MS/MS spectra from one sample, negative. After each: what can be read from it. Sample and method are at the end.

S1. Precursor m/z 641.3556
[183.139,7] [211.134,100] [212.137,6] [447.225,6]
Candidate ion formulas, none certain: C34H49N4O8- (score 0.20, explains 91%). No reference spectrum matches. CE 27.5.

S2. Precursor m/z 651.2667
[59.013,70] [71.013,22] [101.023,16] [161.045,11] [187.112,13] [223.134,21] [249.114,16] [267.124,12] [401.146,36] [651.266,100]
Main product ions: 401.146 C18H25O10-, 249.114 C14H17O4-, 223.134 C13H19O3-, 187.112 C13H15O-. Ion formula probably C32H43O14-. CE 27.5.

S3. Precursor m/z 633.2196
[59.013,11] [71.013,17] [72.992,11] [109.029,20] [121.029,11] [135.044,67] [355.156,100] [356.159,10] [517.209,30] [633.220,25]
Candidate ion formulas, none certain: C32H33N4O10- (score 0.27, explains 87%). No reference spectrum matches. CE 27.5.

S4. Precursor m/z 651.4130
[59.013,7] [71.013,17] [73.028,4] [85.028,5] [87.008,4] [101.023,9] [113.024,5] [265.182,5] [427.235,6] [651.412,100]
Assigned ions: 427.235 C22H35O8-, 265.182 C16H25O3-, 113.024 C5H5O3-. Ion formula probably C36H59O10-. CE 27.5.

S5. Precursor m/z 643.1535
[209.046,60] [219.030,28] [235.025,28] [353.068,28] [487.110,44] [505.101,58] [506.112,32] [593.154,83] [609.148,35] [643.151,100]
Assigned ions: 505.101 C23H21O13-, 487.110 C20H23O14-, 353.068 C19H13O7-, 235.025 C11H7O6-, 219.030 C11H7O5-, 209.046 C10H9O5-. Ion C27H31O18-, likely [M-H]- of C27H32O18; structure open. CE 27.5.

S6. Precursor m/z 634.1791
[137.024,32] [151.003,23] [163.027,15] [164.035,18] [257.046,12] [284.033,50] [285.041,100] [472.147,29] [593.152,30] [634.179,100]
Assigned ions: 593.152 C27H29O15-, 472.147 C20H26NO12-, 285.041 C15H9O6-, 257.046 C14H9O5-, 164.035 C8H6NO3-, 137.024 C7H5O3-. Ion formula probably C29H32NO15-. CE 27.5.

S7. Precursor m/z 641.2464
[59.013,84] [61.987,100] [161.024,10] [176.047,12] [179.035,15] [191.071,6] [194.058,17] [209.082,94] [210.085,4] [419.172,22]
Fragments: 419.172 C22H27O8-, 209.082 C11H13O4-. Ion formula probably C30H41O15-. CE 27.5.

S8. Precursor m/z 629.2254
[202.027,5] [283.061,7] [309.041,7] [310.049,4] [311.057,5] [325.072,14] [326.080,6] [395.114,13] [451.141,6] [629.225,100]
Candidate ion formulas, none certain: C33H33N4O9- (score 0.09, explains 100%). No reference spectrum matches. CE 27.5.

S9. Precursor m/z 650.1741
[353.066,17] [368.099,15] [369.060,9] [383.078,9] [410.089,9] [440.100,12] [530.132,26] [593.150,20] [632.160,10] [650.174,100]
Assigned ions: 593.150 C27H29O15-, 530.132 C25H24NO12-. Ion formula probably C29H32NO16-. CE 27.5.

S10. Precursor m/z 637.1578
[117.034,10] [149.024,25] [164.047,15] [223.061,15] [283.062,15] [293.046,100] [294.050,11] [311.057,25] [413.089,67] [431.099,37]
Assigned ions: 431.099 C21H19O10-, 413.089 C21H17O9-, 311.057 C17H11O6-, 293.046 C17H9O5-, 283.062 C16H11O5-, 149.024 C8H5O3-. Tentatively COc1cc(C=CC(=O)OC2C(c3c(O)cc4oc(-c5ccc(O)cc5)cc(=O)c4c3O)OC(CO)C(O)C2O)cc(OC)c1O or a related isomer (C32H30O14, [M-H]-). CE 27.5.
Candidates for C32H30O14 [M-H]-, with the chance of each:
- COc1cc(C=CC(=O)OC2C(c3c(O)cc4oc(-c5ccc(O)cc5)cc(=O)c4c3O)OC(CO)C(O)C2O)cc(OC)c1O, p=15%
- COc1cc(C=CC(=O)OC2C(c3c(O)cc(O)c4c(=O)cc(-c5ccc(O)cc5)oc34)OC(CO)C(O)C2O)cc(OC)c1O (in silico), p=6%
- something else, p=79%

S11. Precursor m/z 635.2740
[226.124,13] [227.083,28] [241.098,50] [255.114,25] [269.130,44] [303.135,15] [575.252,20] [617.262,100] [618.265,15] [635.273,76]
Assigned ions: 617.262 C33H37N4O8-, 241.098 C14H13N2O2-. Ion formula probably C33H39N4O9-. CE 27.5.

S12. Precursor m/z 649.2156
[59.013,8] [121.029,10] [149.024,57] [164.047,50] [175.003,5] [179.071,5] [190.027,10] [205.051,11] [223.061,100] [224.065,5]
Main product ions: 223.061 C11H11O5-, 205.051 C11H9O4-, 179.071 C10H11O3-, 149.024 C8H5O3-, 121.029 C7H5O2-. Ion C31H37O15-, likely [M-H]- of C31H38O15; structure open. CE 27.5.

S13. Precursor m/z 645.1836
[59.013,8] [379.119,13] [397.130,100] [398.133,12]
Assigned ions: 397.130 C22H21O7-, 379.119 C22H19O6-. Ion formula probably C31H33O15-. CE 27.5.

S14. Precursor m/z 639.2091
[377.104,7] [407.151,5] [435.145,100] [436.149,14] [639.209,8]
Candidate ion formulas, none certain: C34H31N4O9- (score 0.11, explains 93%). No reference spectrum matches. CE 27.5.

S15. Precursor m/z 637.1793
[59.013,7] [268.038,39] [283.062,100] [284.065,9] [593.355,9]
Likely Biochanin A 7-O-rutinoside, COc1ccc(-c2coc3cc(OC4OC(COC5OC(C)C(O)C(O)C5O)C(O)C(O)C4O)cc(O)c3c2=O)cc1 or a close isomer (C28H32O14, [M+HCOO]-). CE 27.5.

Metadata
Source given for the study: Ormosia hosiei
MS platform: Q Exactive
Dataset: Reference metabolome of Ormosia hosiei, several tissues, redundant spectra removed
